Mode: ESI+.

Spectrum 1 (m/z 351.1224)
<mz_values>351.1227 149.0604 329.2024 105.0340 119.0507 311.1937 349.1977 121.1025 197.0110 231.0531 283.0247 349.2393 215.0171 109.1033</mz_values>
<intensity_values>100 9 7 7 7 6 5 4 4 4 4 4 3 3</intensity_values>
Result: The ion is C21H19O5+. This scan alone may not settle the call. RT = 6.4 min

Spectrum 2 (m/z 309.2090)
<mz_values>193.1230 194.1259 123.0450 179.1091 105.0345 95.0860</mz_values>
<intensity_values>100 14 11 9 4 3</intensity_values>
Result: C18H29O4+; most likely C18H28O4 as [M+H]+. No structure assigned. (p = 0.80). RT = 6.4 min.
Assigned peaks: 105.0345: C7H5O+; 123.0450: C7H7O2+; 179.1091: C11H15O2+; 193.1230: C12H17O2+

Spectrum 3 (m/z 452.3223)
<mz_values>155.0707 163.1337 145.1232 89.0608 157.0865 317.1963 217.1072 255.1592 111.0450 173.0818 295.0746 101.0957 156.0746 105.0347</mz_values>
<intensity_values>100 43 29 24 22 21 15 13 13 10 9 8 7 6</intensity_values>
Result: Tentatively Bis[2-(2-butoxyethoxy)ethyl] hexandioate, CCCCOCCOCCOC(=O)CCCCC(=O)OCCOCCOCCCC (C22H42O8, [M+NH4]+). (p = 0.67). RT = 6.7 min.
Assigned peaks: 89.0608: C4H9O2+; 101.0957: C6H13O+; 105.0347: C7H5O+; 111.0450: C6H7O2+; 145.1232: C8H17O2+; 155.0707: C8H11O3+; 157.0865: C8H13O3+; 163.1337: C8H19O3+; 173.0818: C8H13O4+; 217.1072: C10H17O5+
Structure candidates for C22H42O8 [M+NH4]+, most likely first: Bis[2-(2-butoxyethoxy)ethyl] hexandioate, CCCCOCCOCCOC(=O)CCCCC(=O)OCCOCCOCCCC: 0.67; bis[2-[2-(2-methylpropoxy)ethoxy]ethyl] hexanedioate, CC(C)COCCOCCOC(=O)CCCCC(=O)OCCOCCOCC(C)C: 0.05; other: 0.28

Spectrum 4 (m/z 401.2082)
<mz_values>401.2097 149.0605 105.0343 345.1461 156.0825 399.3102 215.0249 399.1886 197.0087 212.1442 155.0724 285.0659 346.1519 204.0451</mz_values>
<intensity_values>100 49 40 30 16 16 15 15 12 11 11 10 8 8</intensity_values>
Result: Losses from the precursor: C4H8 to 345.1461. Ranked ion formulas (unconfirmed): C22H29N2O5+ 0.40. RT = 6.4 min

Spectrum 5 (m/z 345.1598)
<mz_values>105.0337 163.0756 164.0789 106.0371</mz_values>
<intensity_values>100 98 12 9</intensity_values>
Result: Best ion formula, uncertain: C20H23O5+. The selected precursor is its M+2 isotope peak. (p = 0.51). RT = 6.8 min

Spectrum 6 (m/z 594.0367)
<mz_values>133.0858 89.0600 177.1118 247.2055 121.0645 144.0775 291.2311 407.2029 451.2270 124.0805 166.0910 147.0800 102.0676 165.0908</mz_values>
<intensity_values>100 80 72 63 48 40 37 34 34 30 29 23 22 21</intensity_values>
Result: Low-mass fragments fit 89.0600 C4H9O2+. Often a marker: 89.0600 (polyethylene glycol unit); isomers are possible. RT = 6.9 min

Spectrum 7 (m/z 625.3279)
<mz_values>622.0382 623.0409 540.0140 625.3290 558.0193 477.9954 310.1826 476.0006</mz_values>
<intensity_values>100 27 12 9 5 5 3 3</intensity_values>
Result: Best ion formula, uncertain: C30H50NaO12+. This scan alone may not settle the call. Some main peaks are unassigned, so the spectrum may be mixed. RT = 5.9 min

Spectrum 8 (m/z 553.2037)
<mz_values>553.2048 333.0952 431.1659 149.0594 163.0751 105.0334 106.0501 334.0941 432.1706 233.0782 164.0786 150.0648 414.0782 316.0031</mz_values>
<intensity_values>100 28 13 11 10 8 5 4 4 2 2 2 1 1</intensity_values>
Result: C28H34NaO10+; most likely C28H34O10 as [M+Na]+. No structure assigned. (p = 0.73). RT = 6.8 min.
Assigned peaks: 105.0334: C7H5O+; 233.0782: C11H14NaO4+; 553.2048: precursor
Structure candidates for C28H34O10 [M+Na]+, most likely first: bis[2-(2-benzoyloxyethoxy)ethyl] hexanedioate, O=C(CCCCC(=O)OCCOCCOC(=O)c1ccccc1)OCCOCCOC(=O)c1ccccc1: 0.07; O=C(CCC(=O)OCCOCCOC(=O)c1ccccc1)OCCCOCCCOC(=O)c1ccccc1 (in silico): 0.04; other: 0.89

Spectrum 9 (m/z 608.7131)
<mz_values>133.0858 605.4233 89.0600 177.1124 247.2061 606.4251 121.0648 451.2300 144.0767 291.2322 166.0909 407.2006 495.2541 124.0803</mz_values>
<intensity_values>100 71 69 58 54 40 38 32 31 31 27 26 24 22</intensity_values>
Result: Low-mass fragments fit 89.0600 C4H9O2+. Often a marker: 89.0600 (polyethylene glycol unit); isomers are possible. RT = 6.9 min

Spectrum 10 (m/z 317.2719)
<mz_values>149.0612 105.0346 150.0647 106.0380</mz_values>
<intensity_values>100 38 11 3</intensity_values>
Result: C18H37O4+; most likely C18H36O4 as [M+H]+. No structure assigned. RT = 6.2 min

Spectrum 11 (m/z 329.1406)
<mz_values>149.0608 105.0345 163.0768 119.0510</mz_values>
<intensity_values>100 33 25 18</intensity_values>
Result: Tentatively 2-(2-benzoyloxyethoxy)ethyl 4-methylbenzoate, Cc1ccc(C(=O)OCCOCCOC(=O)c2ccccc2)cc1 (C19H20O5, [M+H]+). Likely class: Benzene and substituted derivatives. (p = 0.60). RT = 6.4 min.
Assigned peaks: 105.0345: C7H5O+; 119.0510: C8H7O+; 149.0608: C9H9O2+; 163.0768: C10H11O2+
Structure candidates for C19H20O5 [M+H]+, most likely first: 2-(2-benzoyloxyethoxy)ethyl 4-methylbenzoate, Cc1ccc(C(=O)OCCOCCOC(=O)c2ccccc2)cc1: 0.60; other: 0.40

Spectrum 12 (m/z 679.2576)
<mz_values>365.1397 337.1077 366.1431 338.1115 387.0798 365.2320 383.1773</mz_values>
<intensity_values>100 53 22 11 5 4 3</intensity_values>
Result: Best ion formula, uncertain: C38H40NaO10+. This ion alone may not settle the call. (p = 0.68). RT = 6.2 min

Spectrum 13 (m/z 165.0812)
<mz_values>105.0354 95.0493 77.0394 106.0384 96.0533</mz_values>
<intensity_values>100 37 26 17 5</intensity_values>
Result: Best ion formula, uncertain: C10H11O2+. The selected precursor is its M+2 isotope peak. (p = 0.58). RT = 6.8 min

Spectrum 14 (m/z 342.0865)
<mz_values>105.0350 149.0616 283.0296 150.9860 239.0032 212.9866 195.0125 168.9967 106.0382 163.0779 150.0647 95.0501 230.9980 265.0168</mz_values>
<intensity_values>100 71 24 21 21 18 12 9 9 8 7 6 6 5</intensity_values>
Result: Ranked ion formulas (unconfirmed): C10H21N3O6PS+ 0.30; C11H21ClN3O5S+ 0.25. RT = 6.0 min

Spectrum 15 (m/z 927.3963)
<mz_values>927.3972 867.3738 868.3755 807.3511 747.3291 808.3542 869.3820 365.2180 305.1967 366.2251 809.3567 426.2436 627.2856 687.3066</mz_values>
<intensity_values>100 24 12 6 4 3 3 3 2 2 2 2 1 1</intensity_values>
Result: Losses from the precursor: C2H4O2 to 867.3738, C6H12O6 to 747.3291. RT = 5.9 min

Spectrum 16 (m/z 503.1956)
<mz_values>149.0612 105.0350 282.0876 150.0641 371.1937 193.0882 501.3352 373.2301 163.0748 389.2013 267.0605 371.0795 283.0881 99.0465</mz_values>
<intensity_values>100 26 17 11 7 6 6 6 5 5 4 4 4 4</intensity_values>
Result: C26H31O10+; most likely C26H30O10 as [M+H]+. No structure assigned. This scan alone may not settle the call. (p = 0.70). RT = 6.2 min.
Assigned peaks: 105.0350: C7H5O+; 149.0612: C9H9O2+; 163.0748: C10H11O2+; 193.0882: C11H13O3+
Structure candidates for C26H30O10 [M+H]+, most likely first: O=C(CCC(=O)OCCOCCOC(=O)c1ccccc1)OCCOCCOC(=O)c1ccccc1 (in silico): 0.10; other: 0.90

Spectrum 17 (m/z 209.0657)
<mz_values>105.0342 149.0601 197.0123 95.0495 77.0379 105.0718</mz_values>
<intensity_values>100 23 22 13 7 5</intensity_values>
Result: The ion at 105.0342 would be the monomer if this is a proton-bound dimer. Ranked ion formulas (unconfirmed): C6H8F3N4O+ 0.64; C8H9N4O3+ 0.18; C7H13O7+ 0.11. If right, neutral C6H7F3N4O, [M+H]+. RT = 6.6 min

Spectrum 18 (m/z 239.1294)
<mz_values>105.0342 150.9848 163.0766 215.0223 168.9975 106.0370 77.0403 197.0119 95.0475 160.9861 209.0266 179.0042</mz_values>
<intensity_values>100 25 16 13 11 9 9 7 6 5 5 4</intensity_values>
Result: C13H19O4+; most likely C13H18O4 as [M+H]+. No structure assigned. This scan alone may not settle the call. (p = 0.92). RT = 6.6 min.
Assigned peaks: 77.0403: C6H5+; 95.0475: C6H7O+; 105.0342: C7H5O+; 163.0766: C10H11O2+ (loss of C3H8O2)

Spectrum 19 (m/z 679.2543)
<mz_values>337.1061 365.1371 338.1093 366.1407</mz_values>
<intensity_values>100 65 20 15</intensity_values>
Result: C38H40NaO10+; most likely C19H20O5 as [2M+Na]+. No structure assigned. This ion alone may not settle the call. (p = 0.71). RT = 6.6 min

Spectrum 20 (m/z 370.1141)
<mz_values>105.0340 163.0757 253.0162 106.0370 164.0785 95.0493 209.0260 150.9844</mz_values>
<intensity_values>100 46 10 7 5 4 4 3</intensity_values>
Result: Unknown. RT = 6.7 min

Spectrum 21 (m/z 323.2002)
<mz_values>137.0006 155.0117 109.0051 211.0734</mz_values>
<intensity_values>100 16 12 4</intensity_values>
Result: C15H32O5P+; most likely C15H31O5P as [M+H]+. No structure assigned. Likely class: Organic phosphonic acids and derivatives. This scan alone may not settle the call. (p = 0.73). RT = 6.5 min.
Assigned peaks: 109.0051: C2H6O3P+; 137.0006: C3H6O4P+; 211.0734: C7H16O5P+
Structure candidates for C15H31O5P [M+H]+, most likely first: butyl 3-dibutoxyphosphorylpropanoate, CCCCOC(=O)CCP(=O)(OCCCC)OCCCC: 0.36; other: 0.64

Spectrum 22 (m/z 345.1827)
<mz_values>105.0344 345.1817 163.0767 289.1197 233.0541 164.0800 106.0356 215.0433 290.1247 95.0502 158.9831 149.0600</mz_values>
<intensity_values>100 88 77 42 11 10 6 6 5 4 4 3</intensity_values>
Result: C15H31NaO5P+; most likely C15H31O5P as [M+Na]+. No structure assigned. This scan alone may not settle the call. (p = 0.72). RT = 6.5 min.
Assigned peaks: 95.0502: C6H7O+; 105.0344: C7H5O+; 163.0767: C10H11O2+; 215.0433: C7H13NaO4P+; 233.0541: C7H15NaO5P+; 289.1197: C11H23NaO5P+ (loss of C4H8); 345.1817: precursor
Structure candidates for C15H31O5P [M+Na]+, most likely first: butyl 3-dibutoxyphosphorylpropanoate, CCCCOC(=O)CCP(=O)(OCCCC)OCCCC: 0.33; butyl 2-dibutoxyphosphorylpropanoate, CCCCOC(=O)C(C)P(=O)(OCCCC)OCCCC: 0.05; other: 0.62

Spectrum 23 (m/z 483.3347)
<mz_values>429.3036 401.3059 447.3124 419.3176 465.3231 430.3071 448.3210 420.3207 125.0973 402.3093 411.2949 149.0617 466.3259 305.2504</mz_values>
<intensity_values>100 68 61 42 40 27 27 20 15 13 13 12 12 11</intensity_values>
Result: Best ion formula, uncertain: C27H47O7+. This scan alone may not settle the call. (p = 0.72). RT = 6.4 min.
Assigned peaks: 125.0973: C8H13O+; 149.0617: C9H9O2+; 305.2504: C20H33O2+; 401.3059: C26H41O3+ (loss of CH6O4); 411.2949: C27H39O3+ (loss of H8O4); 419.3176: C26H43O4+ (loss of CH2O2 + H2O); 429.3036: C27H41O4+ (loss of 3 H2O); 447.3124: C27H43O5+ (loss of 2 H2O); 465.3231: C27H45O6+ (loss of H2O)

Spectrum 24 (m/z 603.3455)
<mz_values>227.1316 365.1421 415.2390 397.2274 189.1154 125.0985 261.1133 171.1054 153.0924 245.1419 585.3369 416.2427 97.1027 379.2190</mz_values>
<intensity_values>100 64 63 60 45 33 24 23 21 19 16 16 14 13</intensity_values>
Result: Best ion formula, uncertain: C30H51O12+. This scan alone may not settle the call. Some main peaks are unassigned, so the spectrum may be mixed. RT = 5.9 min

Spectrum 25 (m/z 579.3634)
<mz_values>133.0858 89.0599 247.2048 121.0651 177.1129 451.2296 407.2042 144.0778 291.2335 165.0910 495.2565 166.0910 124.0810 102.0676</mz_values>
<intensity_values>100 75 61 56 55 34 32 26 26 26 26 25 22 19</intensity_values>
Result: Low-mass fragments fit 89.0599 C4H9O2+. Often a marker: 89.0599 (polyethylene glycol unit); isomers are possible. RT = 6.9 min

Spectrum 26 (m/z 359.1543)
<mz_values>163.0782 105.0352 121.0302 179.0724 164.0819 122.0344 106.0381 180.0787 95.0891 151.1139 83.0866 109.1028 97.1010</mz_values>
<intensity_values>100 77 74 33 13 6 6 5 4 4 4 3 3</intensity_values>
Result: C20H23O6+; most likely C20H22O6 as [M+H]+. No structure assigned. Likely class: Benzene and substituted derivatives. (p = 0.96). RT = 5.9 min.
Assigned peaks: 105.0352: C7H5O+; 121.0302: C7H5O2+; 151.1139: C10H15O+; 179.0724: C10H11O3+

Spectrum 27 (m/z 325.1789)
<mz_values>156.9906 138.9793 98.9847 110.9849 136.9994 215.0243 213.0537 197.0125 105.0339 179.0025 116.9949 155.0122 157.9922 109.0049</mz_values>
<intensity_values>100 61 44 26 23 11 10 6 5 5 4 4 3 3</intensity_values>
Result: C14H30O6P+; most likely C14H29O6P as [M+H]+. No structure assigned. (p = 0.76). RT = 6.5 min.
Assigned peaks: 98.9847: H4O4P+; 105.0339: C7H5O+; 110.9849: CH4O4P+; 136.9994: C3H6O4P+; 138.9793: C2H4O5P+; 156.9906: C2H6O6P+; 213.0537: C6H14O6P+
Structure candidates for C14H29O6P [M+H]+, most likely first: CCCCOC(=O)COP(=O)(OCCCC)OCCCC (in silico): 0.10; other: 0.90

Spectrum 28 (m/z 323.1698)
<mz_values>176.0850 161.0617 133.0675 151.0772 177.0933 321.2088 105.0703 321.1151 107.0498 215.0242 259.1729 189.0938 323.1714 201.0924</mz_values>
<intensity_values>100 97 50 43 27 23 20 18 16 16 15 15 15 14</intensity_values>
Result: Ranked ion formulas (unconfirmed): C18H27O3S+ 0.17. RT = 5.9 min

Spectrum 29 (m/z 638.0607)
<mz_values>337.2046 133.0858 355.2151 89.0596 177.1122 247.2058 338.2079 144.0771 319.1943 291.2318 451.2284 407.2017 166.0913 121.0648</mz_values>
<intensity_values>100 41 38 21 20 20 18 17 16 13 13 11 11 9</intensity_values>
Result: Low-mass fragments fit 89.0596 C4H9O2+. Often a marker: 89.0596 (polyethylene glycol unit); isomers are possible. RT = 6.9 min

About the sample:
Organism or sample type: Homo sapiens
Instrument: maXis
Preparation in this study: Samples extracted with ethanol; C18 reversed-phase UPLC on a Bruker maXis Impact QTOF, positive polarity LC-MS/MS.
Method: C18 RP-UPLC maXis Impact positive mode
Clinical group: healthy late preterm infant
Material: oral cavity swab
